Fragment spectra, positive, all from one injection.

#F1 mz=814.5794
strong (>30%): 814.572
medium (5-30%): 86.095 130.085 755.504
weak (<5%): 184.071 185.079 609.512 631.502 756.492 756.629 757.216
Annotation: Best ion formula, uncertain: C46H82NNaO7P+. RT = 383 s

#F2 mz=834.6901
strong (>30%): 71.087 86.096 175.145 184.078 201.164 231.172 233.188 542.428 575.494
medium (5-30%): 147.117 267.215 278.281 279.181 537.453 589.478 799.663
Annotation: Best ion formula, uncertain: C48H93NNaO8+. Another ion of the same compound would help confirm this. (p = 0.82). RT = 436 s.
Fragment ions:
- 589.478 = C35H66NaO5+
- 537.453 = C33H61O5+
- 279.181 = C13H27O6+
- 278.281 = C17H37NNa+
- 233.188 = C14H26NaO+
- 231.172 = C14H24NaO+
- 201.164 = C15H21+
- 147.117 = C11H15+
- 86.096 = C5H12N+

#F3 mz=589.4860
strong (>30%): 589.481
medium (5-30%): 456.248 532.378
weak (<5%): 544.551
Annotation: Composition C35H66NaO5+; not identified further. Another ion of the same compound would help confirm this. RT = 407 s

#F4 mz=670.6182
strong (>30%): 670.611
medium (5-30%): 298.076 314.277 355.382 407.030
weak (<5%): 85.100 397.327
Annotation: Best ion formula, uncertain: C42H81NNaO3+. Another ion of the same compound would help confirm this. RT = 435 s

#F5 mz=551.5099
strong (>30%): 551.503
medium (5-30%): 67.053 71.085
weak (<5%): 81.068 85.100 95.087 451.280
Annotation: Best ion formula, uncertain: C35H67O4+. Class: Glycerolipids. (p = 0.82). RT = 418 s.
Fragment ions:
- 551.503 = C35H67O4+ precursor
- 85.100 = C6H13+
- 71.085 = C5H11+
- 67.053 = C5H7+

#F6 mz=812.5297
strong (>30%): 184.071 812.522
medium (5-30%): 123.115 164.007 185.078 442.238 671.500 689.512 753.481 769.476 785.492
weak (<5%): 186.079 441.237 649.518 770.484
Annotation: Best ion formula, uncertain: C45H76NNaO8P+. Class: Glycerophospholipids. (p = 0.83). RT = 381 s.
Fragment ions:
- 812.522 = C45H76NNaO8P+ precursor
- 769.476 = C43H71NaO8P+ (loss of C2H5N)
- 185.078 = C7H14NaO4+
- 164.007 = C2H8NNaO4P+

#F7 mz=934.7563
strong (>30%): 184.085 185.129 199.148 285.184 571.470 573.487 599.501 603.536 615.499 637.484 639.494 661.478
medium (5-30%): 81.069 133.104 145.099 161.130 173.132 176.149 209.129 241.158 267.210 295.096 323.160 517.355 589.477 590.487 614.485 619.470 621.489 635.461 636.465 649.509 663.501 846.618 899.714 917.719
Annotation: Best ion formula, uncertain: C59H100NO7+. (p = 0.56). RT = 433 s.
Fragment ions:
- 917.719 = C59H97O7+ (loss of NH3)
- 899.714 = C59H95O6+ (loss of H2O + NH3)
- 663.501 = C43H67O5+
- 661.478 = C43H65O5+
- 649.509 = C42H67NO4+•
- 639.494 = C41H67O5+
- 637.484 = C41H65O5+
- 636.465 = C40H62NO5+
- 621.489 = C41H65O4+
- 619.470 = C41H63O4+
- 615.499 = C39H67O5+
- 603.536 = C39H71O4+
- 599.501 = C39H67O4+
- 590.487 = C37H66O5+•
- 573.487 = C37H65O4+
- 571.470 = C37H63O4+
- 295.096 = C18H15O4+
- 285.184 = C19H25O2+
- 267.210 = C20H27+
- 241.158 = C17H21O+
- 199.148 = C15H19+
- 173.132 = C13H17+
- 81.069 = C6H9+

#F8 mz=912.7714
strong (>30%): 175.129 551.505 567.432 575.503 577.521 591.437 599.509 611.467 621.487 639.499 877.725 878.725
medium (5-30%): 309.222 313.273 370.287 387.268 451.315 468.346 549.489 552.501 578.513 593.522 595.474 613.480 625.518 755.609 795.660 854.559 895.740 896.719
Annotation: Best ion formula, uncertain: C57H102NO7+. This scan alone may not settle the call. (p = 0.87). RT = 446 s.
Fragment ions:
- 895.740 = C57H99O7+ (loss of NH3)
- 878.725 = C56H96NO6+ (loss of CH6O)
- 877.725 = C57H97O6+ (loss of H2O + NH3)
- 795.660 = C55H87O3+ (loss of C2H15NO4)
- 755.609 = C47H81NO6+•
- 639.499 = C41H67O5+
- 625.518 = C41H69O4+
- 613.480 = C39H65O5+
- 611.467 = C39H63O5+
- 595.474 = C39H63O4+
- 578.513 = C36H68NO4+
- 575.503 = C37H67O4+
- 552.501 = C34H66NO4+
- 551.505 = C35H67O4+
- 549.489 = C35H65O4+
- 468.346 = C30H46NO3+
- 387.268 = C28H35O+
- 370.287 = C25H38O2+•
- 313.273 = C19H37O3+
- 309.222 = C22H29O+

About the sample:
Mass spectrometer: 6560 Q-TOF LC/MS
Study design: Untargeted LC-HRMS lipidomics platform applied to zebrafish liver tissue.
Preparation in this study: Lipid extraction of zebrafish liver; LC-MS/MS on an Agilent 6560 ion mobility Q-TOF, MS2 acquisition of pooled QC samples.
This injection: run type: pooled QC
Data set: Lipidomics of zebrafish liver tissues
Repository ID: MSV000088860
